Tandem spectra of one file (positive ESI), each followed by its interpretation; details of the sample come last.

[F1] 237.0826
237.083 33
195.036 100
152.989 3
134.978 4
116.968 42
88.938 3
Likely calcium adduct ion: CaC8H21O3S+. Estimated probability 0.93. Eluted at 3.0 min.

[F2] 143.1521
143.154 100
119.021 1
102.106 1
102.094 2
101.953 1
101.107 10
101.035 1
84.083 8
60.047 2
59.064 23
Likely formula C8H18N2 ([M+H]+, ion C8H19N2+). Eluted at 3.0 min.

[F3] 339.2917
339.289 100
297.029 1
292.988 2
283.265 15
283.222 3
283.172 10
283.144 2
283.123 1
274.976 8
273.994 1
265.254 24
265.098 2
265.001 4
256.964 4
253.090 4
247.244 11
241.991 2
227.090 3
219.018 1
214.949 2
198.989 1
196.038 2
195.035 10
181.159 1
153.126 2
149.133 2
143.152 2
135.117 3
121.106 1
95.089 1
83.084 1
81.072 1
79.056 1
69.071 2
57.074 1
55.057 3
Low-mass fragments fit 135.117 C10H15+, 69.071 C5H9+. Eluted at 3.1 min.

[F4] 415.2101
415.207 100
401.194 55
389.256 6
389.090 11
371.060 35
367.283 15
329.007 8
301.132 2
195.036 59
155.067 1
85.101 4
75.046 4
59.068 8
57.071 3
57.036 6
Low-mass fragments fit 85.101 C6H13+, 57.071 C4H9+. Eluted at 3.2 min.

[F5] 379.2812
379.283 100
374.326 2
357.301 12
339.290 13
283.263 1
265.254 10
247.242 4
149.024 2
Tentative composition C21H40NaO4+. Estimated probability 0.54. Eluted at 2.9 min.
Peaks:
- 247.242: C18H31+
- 265.254: C18H33O+
- 283.263: C18H35O2+ (loss of C3H5NaO2)
- 339.290: C21H39O3+ (loss of HNaO)
- 379.283: C21H40NaO4+ precursor

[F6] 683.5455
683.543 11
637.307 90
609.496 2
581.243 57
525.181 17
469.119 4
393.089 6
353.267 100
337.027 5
Tentative composition C38H76NaO8+. A better scan would help confirm this. Some main peaks are unassigned, so the spectrum may be mixed. Eluted at 2.8 min.

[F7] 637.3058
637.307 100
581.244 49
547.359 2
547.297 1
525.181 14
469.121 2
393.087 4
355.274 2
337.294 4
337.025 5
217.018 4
Tentative composition C33H51O8P2+. Another ion of the same compound would help confirm this. Estimated probability 0.72. Eluted at 2.8 min.
Peaks:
- 217.018: C8H11O3P2+
- 337.025: C11H15O8P2+
- 393.087: C15H23O8P2+
- 469.121: C21H27O8P2+
- 525.181: C25H35O8P2+
- 581.244: C29H43O8P2+ (loss of C4H8)
- 637.307: C33H51O8P2+ precursor

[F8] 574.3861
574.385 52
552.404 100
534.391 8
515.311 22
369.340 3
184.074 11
Composition C28H58NNaO7P+; not identified further. Some main peaks are unassigned, so the spectrum may be mixed. Eluted at 3.3 min.

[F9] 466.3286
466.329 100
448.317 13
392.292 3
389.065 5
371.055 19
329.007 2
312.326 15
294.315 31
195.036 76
Tentative composition C23H49NO6P+. Eluted at 2.9 min.

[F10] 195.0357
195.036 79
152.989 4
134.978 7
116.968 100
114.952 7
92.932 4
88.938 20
Reads as inorganic or metal-containing ion. Estimated probability 0.80. Eluted at 3.0 min.

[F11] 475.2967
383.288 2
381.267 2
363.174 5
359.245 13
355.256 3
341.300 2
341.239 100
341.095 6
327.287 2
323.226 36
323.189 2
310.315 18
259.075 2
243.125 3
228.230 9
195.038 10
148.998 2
Tentative composition C28H44O4P+. The call may need more than this one scan. Estimated probability 0.67. Eluted at 3.2 min.
Chance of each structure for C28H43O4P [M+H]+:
- bis(2,4-ditert-butylphenyl) hydrogen phosphate, CC(C)(C)c1ccc(OP(=O)(O)Oc2ccc(C(C)(C)C)cc2C(C)(C)C)c(C(C)(C)C)c1 0.22
- bis(3,5-ditert-butyl-4-hydroxyphenyl)phosphinic acid, CC(C)(C)c1cc(P(=O)(O)c2cc(C(C)(C)C)c(O)c(C(C)(C)C)c2)cc(C(C)(C)C)c1O 0.04
- CC(C)(C)c1cc(-c2cc(C(C)(C)C)cc(C(C)(C)C)c2OP(O)O)c(O)c(C(C)(C)C)c1 0.03
- bis(3,5-ditert-butylphenyl) hydrogen phosphate, CC(C)(C)c1cc(OP(=O)(O)Oc2cc(C(C)(C)C)cc(C(C)(C)C)c2)cc(C(C)(C)C)c1 0.03
- none of these 0.68
Peaks:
- 363.174: C20H28O4P+

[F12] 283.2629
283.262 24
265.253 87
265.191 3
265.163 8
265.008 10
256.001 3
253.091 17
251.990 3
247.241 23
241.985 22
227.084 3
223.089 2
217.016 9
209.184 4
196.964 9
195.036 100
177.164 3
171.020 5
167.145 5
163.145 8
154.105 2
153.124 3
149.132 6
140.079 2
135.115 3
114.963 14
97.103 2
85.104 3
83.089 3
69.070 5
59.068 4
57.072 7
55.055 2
Tentative composition C18H35O2+. Some main peaks are unassigned, so the spectrum may be mixed. Eluted at 3.1 min.

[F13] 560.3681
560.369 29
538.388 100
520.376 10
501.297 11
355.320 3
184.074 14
Composition C27H56NNaO7P+; not identified further. Some main peaks are unassigned, so the spectrum may be mixed. Eluted at 2.9 min.

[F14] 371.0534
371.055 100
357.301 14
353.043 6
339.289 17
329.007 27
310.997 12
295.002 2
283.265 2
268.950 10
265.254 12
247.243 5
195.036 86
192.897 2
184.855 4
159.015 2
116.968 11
Reads as metal adduct ion. A better scan would help confirm this. Estimated probability 0.75. Eluted at 3.0 min.

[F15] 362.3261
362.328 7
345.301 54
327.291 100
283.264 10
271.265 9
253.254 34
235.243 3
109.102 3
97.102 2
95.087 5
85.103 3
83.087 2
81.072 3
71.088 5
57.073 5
Probably MG 17:0, C20H40O4, as [M+NH4]+. Estimated probability 0.83. Eluted at 3.2 min.
Peaks:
- 253.254: C17H33O+
- 271.265: C17H35O2+ (loss of C3H9NO2)
- 283.264: C18H35O2+ (loss of C2H9NO2)
- 327.291: C20H39O3+ (loss of H2O + NH3)
- 345.301: C20H41O4+ (loss of NH3)
- 362.328: C20H44NO4+ precursor

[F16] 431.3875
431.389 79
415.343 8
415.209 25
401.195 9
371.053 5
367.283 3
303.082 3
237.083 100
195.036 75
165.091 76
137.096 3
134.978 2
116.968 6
Tentative composition C29H51O2+. Some main peaks are unassigned, so the spectrum may be mixed. Eluted at 3.2 min.

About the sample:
Organism or sample type: Mus musculus
Material: plasma
Method: QTOF positive mode
Treatment: control diet (maternal)
Time: 10.5 months of age
Title: Metabolomics Workbench ST000779 - GNPS - Lipidomics pilot project for mice exposure to bisphenol A and high fat diets
